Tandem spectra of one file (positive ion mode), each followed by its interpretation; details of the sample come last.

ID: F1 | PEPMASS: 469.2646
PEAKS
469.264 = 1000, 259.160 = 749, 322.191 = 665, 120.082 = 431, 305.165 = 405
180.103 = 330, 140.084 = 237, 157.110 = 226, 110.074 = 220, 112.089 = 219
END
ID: No confident match or formula. RT 3.5 min.

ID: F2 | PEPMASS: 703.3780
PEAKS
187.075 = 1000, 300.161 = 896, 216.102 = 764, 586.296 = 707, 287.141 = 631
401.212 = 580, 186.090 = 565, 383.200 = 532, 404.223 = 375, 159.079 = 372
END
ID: Formula candidates: C37H55N2O11+ (100% of fragment height); C32H55N4O13+ (100% of fragment height). RT 3.5 min.

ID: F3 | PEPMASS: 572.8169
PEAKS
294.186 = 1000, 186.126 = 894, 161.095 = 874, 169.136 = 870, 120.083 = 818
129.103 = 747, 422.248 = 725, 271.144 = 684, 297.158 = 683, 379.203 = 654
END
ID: Unassigned. RT 3.5 min.

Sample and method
The study covers: Homo sapiens, Rattus norvegicus
Mass spectrometer: maXis
Preparation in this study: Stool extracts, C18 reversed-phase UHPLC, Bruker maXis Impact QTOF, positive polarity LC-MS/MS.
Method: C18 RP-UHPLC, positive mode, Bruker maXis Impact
Material: stool
Data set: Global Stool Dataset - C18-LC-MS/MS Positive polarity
Keywords: Stool
